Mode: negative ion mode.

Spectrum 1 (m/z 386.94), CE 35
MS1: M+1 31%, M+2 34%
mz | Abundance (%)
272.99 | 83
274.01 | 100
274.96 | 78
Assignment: Likely inorganic or metal-containing ion. This scan alone may not settle the call. tR 566 s.

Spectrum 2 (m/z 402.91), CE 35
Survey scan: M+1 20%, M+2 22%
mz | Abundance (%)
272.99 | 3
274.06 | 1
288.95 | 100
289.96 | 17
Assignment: Likely inorganic or metal-containing ion. tR 572 s.

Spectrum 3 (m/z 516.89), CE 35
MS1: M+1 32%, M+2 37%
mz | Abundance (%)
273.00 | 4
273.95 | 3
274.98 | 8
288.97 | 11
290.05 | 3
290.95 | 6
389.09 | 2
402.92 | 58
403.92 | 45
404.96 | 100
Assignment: Likely inorganic or metal-containing ion. tR 562 s.

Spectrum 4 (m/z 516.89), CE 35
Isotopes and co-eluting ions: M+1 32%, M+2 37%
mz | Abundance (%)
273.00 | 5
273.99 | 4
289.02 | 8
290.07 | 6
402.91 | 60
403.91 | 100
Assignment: Likely inorganic or metal-containing ion. tR 561 s.

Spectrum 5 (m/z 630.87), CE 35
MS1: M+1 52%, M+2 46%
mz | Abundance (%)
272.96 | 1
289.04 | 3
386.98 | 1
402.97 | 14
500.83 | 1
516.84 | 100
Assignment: Likely inorganic or metal-containing ion. tR 567 s.

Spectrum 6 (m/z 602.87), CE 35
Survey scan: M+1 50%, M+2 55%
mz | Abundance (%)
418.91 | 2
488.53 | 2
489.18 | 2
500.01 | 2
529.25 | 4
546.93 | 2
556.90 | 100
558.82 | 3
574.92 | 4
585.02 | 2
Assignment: Likely inorganic or metal-containing ion. tR 568 s.

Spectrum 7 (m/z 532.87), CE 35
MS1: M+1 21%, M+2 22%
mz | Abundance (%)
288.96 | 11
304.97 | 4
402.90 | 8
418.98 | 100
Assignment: Likely inorganic or metal-containing ion. tR 567 s.

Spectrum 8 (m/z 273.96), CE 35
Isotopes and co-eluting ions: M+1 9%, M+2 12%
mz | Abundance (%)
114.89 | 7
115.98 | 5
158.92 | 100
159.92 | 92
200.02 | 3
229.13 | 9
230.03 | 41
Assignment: Likely inorganic or metal-containing ion. tR 567 s.

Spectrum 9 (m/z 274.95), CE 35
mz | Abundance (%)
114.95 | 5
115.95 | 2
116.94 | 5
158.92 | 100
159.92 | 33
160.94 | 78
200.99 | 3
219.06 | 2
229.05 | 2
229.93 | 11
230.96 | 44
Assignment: Likely inorganic or metal-containing ion. tR 564 s.

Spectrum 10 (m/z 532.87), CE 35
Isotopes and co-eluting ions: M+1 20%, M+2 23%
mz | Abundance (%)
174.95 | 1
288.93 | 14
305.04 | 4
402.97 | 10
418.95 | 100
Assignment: Likely inorganic or metal-containing ion. tR 569 s.

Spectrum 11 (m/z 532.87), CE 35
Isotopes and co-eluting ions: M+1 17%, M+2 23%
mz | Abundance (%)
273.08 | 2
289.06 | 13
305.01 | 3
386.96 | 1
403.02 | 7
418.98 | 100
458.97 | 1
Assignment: Likely inorganic or metal-containing ion. This scan alone may not settle the call. tR 565 s.

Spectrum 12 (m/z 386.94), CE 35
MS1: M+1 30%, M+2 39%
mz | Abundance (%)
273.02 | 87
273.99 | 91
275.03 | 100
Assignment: Likely inorganic or metal-containing ion. This scan alone may not settle the call. tR 567 s.

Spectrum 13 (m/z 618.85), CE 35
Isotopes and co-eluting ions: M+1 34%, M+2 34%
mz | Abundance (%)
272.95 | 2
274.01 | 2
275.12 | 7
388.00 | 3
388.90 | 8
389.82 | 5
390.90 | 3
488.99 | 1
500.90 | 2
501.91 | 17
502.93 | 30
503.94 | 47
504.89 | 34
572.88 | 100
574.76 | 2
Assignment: Likely inorganic or metal-containing ion. tR 570 s.

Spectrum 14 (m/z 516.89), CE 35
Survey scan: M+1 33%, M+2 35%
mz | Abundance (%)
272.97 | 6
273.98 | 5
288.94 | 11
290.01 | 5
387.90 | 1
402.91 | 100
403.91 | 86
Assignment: Likely inorganic or metal-containing ion. tR 563 s.

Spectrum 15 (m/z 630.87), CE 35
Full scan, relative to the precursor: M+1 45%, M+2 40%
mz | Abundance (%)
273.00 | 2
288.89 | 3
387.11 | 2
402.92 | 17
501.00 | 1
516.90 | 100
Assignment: Likely inorganic or metal-containing ion. tR 569 s.

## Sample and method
Listed for the study as a whole: food metagenome, blank sample
Mass spectrometer: LTQ-FT (Thermo Fisher Scientific)
Sample: food: Liquid milk; organism: food metagenome
Data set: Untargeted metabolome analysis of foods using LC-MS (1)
